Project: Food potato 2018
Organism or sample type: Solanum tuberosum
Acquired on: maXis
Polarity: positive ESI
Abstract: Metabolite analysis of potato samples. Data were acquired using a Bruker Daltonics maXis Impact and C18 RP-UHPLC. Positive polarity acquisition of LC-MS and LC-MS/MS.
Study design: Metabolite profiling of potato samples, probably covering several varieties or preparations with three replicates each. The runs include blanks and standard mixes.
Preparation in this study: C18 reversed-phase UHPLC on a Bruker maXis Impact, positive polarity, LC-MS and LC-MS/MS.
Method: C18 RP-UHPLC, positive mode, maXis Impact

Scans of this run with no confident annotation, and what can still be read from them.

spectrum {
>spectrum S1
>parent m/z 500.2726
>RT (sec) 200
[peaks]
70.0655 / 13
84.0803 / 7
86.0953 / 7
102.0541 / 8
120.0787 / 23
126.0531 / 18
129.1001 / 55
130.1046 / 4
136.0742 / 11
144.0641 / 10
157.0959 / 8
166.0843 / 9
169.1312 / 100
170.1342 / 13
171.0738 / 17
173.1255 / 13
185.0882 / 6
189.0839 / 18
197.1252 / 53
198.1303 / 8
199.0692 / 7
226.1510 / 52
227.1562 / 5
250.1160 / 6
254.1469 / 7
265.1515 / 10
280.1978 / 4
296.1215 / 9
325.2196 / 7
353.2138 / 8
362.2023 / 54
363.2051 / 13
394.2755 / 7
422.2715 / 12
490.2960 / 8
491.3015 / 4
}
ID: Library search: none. Formula: undetermined. Fragments with one fitting formula: 102.0541 C4H8NO2+, 86.0953 C5H12N+, 84.0803 C5H10N+, 70.0655 C4H8N+.

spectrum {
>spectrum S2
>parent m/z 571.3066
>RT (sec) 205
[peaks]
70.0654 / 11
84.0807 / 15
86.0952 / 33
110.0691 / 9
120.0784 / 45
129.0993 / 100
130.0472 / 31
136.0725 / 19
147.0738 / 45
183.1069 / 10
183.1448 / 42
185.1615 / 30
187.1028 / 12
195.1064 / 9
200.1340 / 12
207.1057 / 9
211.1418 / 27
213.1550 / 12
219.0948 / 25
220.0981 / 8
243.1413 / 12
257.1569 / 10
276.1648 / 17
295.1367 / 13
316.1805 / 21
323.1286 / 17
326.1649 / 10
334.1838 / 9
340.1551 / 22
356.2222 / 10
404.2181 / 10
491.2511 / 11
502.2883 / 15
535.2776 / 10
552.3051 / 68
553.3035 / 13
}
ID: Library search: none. Formula: undetermined. Fragments with one fitting formula: 86.0952 C5H12N+, 84.0807 C5H10N+, 70.0654 C4H8N+. Often a marker: 86.0952 (leucine or isoleucine immonium); isomers are possible.

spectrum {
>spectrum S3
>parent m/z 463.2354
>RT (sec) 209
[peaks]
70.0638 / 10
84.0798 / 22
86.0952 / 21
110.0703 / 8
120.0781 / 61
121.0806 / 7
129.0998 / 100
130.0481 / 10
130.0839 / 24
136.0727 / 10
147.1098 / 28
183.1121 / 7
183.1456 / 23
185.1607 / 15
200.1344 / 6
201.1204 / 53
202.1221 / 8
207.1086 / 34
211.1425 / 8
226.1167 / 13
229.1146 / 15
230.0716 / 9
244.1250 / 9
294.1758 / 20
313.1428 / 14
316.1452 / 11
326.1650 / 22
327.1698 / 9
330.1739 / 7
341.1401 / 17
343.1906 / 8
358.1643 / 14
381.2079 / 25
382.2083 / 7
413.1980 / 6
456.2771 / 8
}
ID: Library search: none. Formula: undetermined. Fragments with one fitting formula: 110.0703 C5H8N3+, 86.0952 C5H12N+, 84.0798 C5H10N+. Often a marker: 86.0952 (leucine or isoleucine immonium), 84.0798 (lysine or pipecolate immonium); isomers are possible.

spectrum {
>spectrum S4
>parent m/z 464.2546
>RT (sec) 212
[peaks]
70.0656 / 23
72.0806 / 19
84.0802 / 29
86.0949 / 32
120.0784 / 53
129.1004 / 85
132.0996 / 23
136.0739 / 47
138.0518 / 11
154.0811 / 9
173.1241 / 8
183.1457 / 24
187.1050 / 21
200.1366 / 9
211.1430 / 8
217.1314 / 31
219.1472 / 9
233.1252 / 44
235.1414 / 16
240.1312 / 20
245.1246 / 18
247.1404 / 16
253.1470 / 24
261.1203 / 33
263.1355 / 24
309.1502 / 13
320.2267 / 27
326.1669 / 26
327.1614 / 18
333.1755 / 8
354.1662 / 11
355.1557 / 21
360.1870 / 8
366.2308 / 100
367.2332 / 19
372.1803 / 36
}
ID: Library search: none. Formula: undetermined. Fragments with one fitting formula: 84.0802 C5H10N+, 72.0806 C4H10N+, 70.0656 C4H8N+. Often a marker: 84.0802 (lysine or pipecolate immonium), 70.0656 (proline immonium); isomers are possible.

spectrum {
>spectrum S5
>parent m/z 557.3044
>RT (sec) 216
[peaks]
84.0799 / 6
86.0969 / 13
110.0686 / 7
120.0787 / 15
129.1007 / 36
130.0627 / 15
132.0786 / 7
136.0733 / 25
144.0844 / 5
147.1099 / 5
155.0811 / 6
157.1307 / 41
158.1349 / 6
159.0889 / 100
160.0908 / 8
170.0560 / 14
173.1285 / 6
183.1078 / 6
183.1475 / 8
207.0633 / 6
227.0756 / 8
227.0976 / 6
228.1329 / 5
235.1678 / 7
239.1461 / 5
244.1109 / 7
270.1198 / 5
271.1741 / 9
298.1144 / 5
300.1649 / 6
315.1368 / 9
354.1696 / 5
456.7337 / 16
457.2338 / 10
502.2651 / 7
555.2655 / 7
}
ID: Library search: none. Formula: undetermined. Fragments with one fitting formula: 86.0969 C5H12N+, 84.0799 C5H10N+.

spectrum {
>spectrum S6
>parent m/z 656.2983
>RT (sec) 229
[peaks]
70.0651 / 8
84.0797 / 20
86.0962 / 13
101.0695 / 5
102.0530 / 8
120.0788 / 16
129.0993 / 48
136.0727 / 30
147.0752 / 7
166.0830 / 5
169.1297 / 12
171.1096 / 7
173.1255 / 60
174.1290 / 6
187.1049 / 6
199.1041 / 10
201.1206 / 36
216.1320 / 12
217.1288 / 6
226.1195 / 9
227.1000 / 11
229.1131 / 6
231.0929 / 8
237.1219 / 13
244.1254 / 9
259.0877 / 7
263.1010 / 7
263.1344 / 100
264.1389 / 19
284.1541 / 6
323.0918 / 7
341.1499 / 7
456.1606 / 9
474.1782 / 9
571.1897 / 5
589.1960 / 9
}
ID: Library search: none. Formula: undetermined. Fragments with one fitting formula: 147.0752 C5H11N2O3+, 86.0962 C5H12N+, 84.0797 C5H10N+, 70.0651 C4H8N+. Often a marker: 84.0797 (lysine or pipecolate immonium); isomers are possible.

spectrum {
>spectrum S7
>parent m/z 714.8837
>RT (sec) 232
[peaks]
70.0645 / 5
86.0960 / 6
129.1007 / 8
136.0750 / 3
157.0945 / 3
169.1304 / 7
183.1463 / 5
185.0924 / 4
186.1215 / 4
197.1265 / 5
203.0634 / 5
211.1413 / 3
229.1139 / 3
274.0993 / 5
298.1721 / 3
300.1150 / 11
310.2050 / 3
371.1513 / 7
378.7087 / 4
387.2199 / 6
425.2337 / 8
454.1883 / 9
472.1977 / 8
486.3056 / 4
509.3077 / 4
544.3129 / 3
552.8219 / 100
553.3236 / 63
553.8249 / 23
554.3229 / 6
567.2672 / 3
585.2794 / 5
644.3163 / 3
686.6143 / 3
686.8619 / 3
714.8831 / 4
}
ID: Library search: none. Formula: undetermined. Fragments with one fitting formula: 86.0960 C5H12N+, 70.0645 C4H8N+.

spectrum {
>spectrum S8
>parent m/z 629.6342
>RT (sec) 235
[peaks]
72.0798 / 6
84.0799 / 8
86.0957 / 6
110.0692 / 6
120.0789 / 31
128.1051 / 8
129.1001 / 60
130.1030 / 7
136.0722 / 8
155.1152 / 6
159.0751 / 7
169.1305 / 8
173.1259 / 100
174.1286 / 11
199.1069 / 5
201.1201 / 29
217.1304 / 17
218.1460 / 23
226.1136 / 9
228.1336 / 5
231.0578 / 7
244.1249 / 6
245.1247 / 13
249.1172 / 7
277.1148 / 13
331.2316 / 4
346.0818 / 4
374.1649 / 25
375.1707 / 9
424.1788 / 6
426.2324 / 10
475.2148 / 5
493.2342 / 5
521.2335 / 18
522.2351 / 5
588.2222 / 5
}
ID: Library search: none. Formula: undetermined. Fragments with one fitting formula: 86.0957 C5H12N+, 84.0799 C5H10N+, 72.0798 C4H10N+.
